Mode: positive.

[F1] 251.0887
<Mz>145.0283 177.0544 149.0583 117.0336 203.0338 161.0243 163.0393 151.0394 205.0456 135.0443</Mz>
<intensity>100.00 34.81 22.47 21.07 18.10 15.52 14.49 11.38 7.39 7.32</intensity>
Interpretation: Best ion formula, uncertain: C11H16NaO5+. This ion alone may not settle the call. Elutes at 161 s.
Assigned peaks: 205.0456 C9H10NaO4+ loss of C2H6O | 177.0544 C10H9O3+ loss of CH7NaO2 | 151.0394 C8H7O3+ loss of C3H9NaO2 | 149.0583 C9H9O2+ loss of C2H7NaO3 | 145.0283 C9H5O2+ loss of C2H11NaO3 | 135.0443 C8H7O2+ loss of C3H9NaO3 | 117.0336 C8H5O+ loss of C3H11NaO4

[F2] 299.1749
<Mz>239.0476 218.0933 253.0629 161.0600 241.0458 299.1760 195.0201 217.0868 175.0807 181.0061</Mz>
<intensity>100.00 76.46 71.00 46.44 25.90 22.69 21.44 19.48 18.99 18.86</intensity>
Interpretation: Composition C18H23N2O2+; not identified further. A better scan would help confirm this. Some main peaks are unassigned, so the spectrum may be mixed. Elutes at 168 s.

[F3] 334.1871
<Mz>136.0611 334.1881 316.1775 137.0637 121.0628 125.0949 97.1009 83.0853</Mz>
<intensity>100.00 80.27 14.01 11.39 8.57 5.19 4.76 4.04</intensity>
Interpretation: Low-mass fragments fit 136.0611 C5H6N5+. Formula candidates: C16H24N5O3+, score 0.47. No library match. Elutes at 170 s.

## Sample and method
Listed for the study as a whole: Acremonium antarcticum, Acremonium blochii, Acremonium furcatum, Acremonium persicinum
MS platform: impact HD
Preparation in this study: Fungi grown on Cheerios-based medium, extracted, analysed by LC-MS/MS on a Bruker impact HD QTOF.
Medium: Cheerios-based medium
Method: LC-MS/MS, Bruker impact HD
Study: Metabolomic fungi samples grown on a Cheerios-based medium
Tags: Metabolomic, fungi, Microbes, Cheerios
